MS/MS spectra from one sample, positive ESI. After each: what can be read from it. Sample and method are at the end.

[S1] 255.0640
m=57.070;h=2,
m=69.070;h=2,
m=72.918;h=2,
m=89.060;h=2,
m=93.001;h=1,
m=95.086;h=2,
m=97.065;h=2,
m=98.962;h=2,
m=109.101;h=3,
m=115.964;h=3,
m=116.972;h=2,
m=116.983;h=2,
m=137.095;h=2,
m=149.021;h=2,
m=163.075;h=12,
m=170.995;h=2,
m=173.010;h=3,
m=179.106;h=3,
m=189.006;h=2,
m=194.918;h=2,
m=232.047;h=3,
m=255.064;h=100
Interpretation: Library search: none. Candidate ion formulas, none certain: C10H12ClN4O2+, score 0.33. Small ions: 95.086 C7H11+, 89.060 C4H9O2+, 69.070 C5H9+, 57.070 C4H9+. Retention time: 502 s.

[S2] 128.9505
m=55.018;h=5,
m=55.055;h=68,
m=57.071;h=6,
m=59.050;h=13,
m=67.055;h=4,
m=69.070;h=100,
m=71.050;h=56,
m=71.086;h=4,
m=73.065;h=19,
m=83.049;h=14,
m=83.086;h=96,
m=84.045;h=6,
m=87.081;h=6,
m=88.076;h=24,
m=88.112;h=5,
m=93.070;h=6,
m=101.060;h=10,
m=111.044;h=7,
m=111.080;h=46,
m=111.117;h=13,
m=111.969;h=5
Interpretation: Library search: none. Formula: undetermined. Retention time: 389 s.

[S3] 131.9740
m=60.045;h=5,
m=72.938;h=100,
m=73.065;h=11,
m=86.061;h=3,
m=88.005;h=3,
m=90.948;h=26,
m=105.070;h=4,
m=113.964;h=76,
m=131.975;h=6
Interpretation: Reads as inorganic or metal-containing ion. (p = 0.80). Retention time: 256 s.

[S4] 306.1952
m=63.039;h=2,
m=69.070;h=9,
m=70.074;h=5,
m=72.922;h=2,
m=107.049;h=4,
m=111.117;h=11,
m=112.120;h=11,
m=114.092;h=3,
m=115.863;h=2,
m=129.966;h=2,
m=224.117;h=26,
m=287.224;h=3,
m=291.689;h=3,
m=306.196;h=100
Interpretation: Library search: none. Formula: undetermined. Small ions: 111.117 C8H15+, 69.070 C5H9+. Retention time: 472 s.

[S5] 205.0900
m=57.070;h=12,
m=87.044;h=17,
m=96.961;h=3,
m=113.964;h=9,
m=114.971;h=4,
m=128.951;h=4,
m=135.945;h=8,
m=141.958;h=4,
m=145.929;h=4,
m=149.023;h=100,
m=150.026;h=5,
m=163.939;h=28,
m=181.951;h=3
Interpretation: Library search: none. Formula: undetermined. Small ions: 87.044 C4H7O2+, 57.070 C4H9+. Retention time: 321 s.

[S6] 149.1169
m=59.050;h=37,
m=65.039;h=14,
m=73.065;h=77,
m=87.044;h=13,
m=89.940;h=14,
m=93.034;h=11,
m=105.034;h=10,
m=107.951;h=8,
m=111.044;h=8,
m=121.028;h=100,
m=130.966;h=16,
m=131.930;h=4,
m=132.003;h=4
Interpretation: Best ion formula, uncertain: C7H17O3+. This spectrum alone may not be enough to confirm it. Retention time: 201 s.

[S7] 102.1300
m=56.058;h=1,
m=56.965;h=1,
m=57.070;h=2 C4H9+ (loss of C2H7N),
m=58.066;h=2 C3H8N+ (loss of C3H8),
m=60.045;h=3,
m=61.029;h=1,
m=63.988;h=1,
m=65.985;h=1,
m=74.061;h=11,
m=74.097;h=15 C4H12N+ (loss of C2H4),
m=84.960;h=4,
m=85.029;h=1,
m=102.128;h=100 precursor
Interpretation: Likely formula C6H15N ([M+H]+, ion C6H16N+). (p = 0.89). Retention time: 384 s.
Ranked candidates for C6H15N [M+H]+: 14% Triethylamine, CCN(CC)CC; 9% hexylamine, CCCCCCN; 6% methanidyl(pentan-2-yl)azanium, [CH2-][NH2+]C(C)CCC; 71% other

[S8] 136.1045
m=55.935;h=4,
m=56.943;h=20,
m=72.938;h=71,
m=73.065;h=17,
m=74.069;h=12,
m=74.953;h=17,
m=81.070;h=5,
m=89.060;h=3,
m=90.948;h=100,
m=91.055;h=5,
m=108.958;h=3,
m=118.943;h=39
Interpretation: The ion is C6H15O3+. What was isolated is the M+1 isotope of that ion. Retention time: 252 s.

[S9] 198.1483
m=55.055;h=6 C4H7+,
m=67.055;h=4,
m=69.070;h=100 C5H9+,
m=74.097;h=38 C4H12N+,
m=81.070;h=9 C6H9+,
m=83.086;h=6 C6H11+,
m=93.070;h=10 C7H9+,
m=94.966;h=9,
m=95.086;h=10 C7H11+,
m=97.065;h=5 C6H9O+,
m=100.076;h=11 C5H10NO+ (loss of C6H10O),
m=107.086;h=5 C8H11+ (loss of C3H9NO2),
m=109.101;h=4 C8H13+ (loss of C3H7NO2),
m=111.080;h=4,
m=111.117;h=47 C8H15+ (loss of C3H5NO2),
m=112.976;h=4,
m=115.964;h=14,
m=121.101;h=11 C9H13+ (loss of C2H7NO2),
m=126.955;h=5,
m=133.949;h=4,
m=135.117;h=13 C10H15+ (loss of CH5NO2),
m=181.121;h=9 C11H17O2+ (loss of NH3)
Interpretation: Best ion formula, uncertain: C11H20NO2+. (p = 0.80). Retention time: 482 s.

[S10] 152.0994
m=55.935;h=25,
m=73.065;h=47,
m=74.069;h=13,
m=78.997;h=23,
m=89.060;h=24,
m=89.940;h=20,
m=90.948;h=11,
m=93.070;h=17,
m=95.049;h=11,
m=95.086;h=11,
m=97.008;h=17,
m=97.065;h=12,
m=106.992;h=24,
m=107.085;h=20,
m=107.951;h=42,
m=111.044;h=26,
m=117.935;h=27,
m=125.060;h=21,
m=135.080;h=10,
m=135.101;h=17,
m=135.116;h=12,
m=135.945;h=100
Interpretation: Best ion formula, uncertain: C6H15O4+. What was isolated is the M+1 isotope of that ion. Retention time: 235 s.

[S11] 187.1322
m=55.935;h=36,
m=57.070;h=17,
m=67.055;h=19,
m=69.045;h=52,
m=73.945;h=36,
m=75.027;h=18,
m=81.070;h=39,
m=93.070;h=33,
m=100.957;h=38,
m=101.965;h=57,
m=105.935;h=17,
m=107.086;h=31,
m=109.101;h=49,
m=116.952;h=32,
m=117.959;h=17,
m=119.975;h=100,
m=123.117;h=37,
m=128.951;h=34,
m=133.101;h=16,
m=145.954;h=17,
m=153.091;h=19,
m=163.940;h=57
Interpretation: Likely formula C10H18O3 ([M+H]+, ion C10H19O3+). Much of the strong signal is not assigned to this ion. Retention time: 502 s.

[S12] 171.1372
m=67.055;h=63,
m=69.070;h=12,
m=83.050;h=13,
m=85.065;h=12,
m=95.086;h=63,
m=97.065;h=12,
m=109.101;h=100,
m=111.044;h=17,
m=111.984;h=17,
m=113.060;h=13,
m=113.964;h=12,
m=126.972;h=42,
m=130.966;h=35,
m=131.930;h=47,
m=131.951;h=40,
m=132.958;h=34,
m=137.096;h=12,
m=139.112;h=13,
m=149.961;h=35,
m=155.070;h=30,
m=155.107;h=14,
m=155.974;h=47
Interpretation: Likely formula C10H18O2 ([M+H]+, ion C10H19O2+). Much of the strong signal is not assigned to this ion. Retention time: 230 s.

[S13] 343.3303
m=67.055;h=4,
m=69.070;h=4 C5H9+,
m=81.070;h=4 C6H9+,
m=91.054;h=5 C7H7+,
m=95.086;h=6 C7H11+,
m=98.984;h=14,
m=101.024;h=5,
m=105.034;h=15,
m=114.091;h=5 C6H12NO+,
m=117.935;h=4,
m=125.136;h=4,
m=141.090;h=4 C8H13O2+,
m=149.095;h=5 C10H13O+,
m=163.075;h=21,
m=254.893;h=4,
m=255.232;h=20 C16H31O2+ (loss of C4H12N2),
m=255.910;h=4,
m=267.102;h=6,
m=282.278;h=100 C18H36NO+ (loss of C2H7NO),
m=283.282;h=16,
m=326.302;h=6 C20H40NO2+ (loss of NH3),
m=343.330;h=7 precursor
Interpretation: Likely formula C20H42N2O2 ([M+H]+, ion C20H43N2O2+). (p = 0.83). Retention time: 494 s.

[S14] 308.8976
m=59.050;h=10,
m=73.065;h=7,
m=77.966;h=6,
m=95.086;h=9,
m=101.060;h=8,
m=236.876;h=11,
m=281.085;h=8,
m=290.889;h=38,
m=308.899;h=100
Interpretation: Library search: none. Formula: undetermined. Losses from the precursor: H2O to 290.889. Small ions: 95.086 C7H11+, 59.050 C3H7O+. Retention time: 299 s.

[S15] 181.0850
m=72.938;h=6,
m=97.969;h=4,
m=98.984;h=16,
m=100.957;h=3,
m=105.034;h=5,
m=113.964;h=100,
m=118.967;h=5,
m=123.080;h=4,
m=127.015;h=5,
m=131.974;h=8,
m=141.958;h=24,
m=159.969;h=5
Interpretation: The ion is C10H13O3+. Much of the strong signal is not assigned to this ion. Retention time: 502 s.

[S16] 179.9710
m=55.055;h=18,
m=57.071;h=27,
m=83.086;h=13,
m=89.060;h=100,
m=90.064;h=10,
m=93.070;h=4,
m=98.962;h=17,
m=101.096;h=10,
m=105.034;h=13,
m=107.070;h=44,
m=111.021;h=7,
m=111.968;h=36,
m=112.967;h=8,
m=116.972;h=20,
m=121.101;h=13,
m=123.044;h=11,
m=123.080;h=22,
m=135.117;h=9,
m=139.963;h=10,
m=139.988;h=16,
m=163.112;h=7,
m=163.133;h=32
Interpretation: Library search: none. Formula: undetermined. Retention time: 485 s.

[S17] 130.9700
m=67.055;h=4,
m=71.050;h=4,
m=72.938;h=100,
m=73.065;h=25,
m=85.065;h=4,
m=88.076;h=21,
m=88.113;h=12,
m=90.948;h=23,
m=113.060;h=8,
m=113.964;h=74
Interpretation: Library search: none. Formula: undetermined. Retention time: 213 s.

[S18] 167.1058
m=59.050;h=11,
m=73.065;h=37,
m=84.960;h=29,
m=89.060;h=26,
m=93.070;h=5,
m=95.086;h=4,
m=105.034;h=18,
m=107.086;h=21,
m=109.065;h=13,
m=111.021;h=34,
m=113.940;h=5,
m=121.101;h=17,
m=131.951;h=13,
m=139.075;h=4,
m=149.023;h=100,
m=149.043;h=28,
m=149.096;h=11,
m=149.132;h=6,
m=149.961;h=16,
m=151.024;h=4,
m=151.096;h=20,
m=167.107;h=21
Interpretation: Likely formula C10H14O2 ([M+H]+, ion C10H15O2+). Much of the strong signal is not assigned to this ion. Retention time: 305 s.

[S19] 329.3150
m=75.026;h=31,
m=91.054;h=41 C7H7+,
m=93.037;h=5,
m=98.984;h=63,
m=114.091;h=12 C6H12NO+,
m=117.073;h=4,
m=149.023;h=18,
m=209.117;h=4,
m=211.075;h=10,
m=268.262;h=100 C17H34NO+ (loss of C2H7NO),
m=269.266;h=14
Interpretation: Likely formula C19H40N2O2 ([M+H]+, ion C19H41N2O2+). (p = 0.77). Retention time: 489 s.
Ranked candidates for C19H40N2O2 [M+H]+: 44% N,N-dimethyl-3-(tetradecanoylamino)propan-1-amine oxide, CCCCCCCCCCCCCC(=O)NCCC[N+](C)(C)[O-]; 56% other

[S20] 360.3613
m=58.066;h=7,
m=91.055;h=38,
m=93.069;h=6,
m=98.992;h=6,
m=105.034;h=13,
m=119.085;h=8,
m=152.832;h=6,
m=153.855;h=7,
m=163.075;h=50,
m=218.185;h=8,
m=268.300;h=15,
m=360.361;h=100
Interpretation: [M]+ of C25H46N: Cetalkonium, CCCCCCCCCCCCCCCC[N+](C)(C)Cc1ccccc1, or an isomer much like it. Retention time: 520 s.

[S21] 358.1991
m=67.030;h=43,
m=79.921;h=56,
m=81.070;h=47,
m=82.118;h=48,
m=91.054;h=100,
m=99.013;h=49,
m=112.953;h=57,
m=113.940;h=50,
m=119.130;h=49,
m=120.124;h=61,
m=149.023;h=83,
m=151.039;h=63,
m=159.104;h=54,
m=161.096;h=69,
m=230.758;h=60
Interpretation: Best ion formula, uncertain: C21H28NO4+. This scan alone may not settle the call. Retention time: 490 s.

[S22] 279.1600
m=57.071;h=11 C4H9+,
m=149.023;h=100 C8H5O3+,
m=150.026;h=4,
m=219.057;h=4
Interpretation: [M+H]+ of C16H22O4; a weak lead is Dibutyl phthalate, CCCCOC(=O)c1ccccc1C(=O)OCCCC or something close to it. (p = 0.55). Retention time: 518 s.
Ranked candidates for C16H22O4 [M+H]+: 55% Dibutyl phthalate, CCCCOC(=O)c1ccccc1C(=O)OCCCC; 11% Diisobutyl phthalate, CC(C)COC(=O)c1ccccc1C(=O)OCC(C)C; 34% other

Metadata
Organisms in the study include: Bacteria, Fungi
Acquired on: Q Exactive Plus
This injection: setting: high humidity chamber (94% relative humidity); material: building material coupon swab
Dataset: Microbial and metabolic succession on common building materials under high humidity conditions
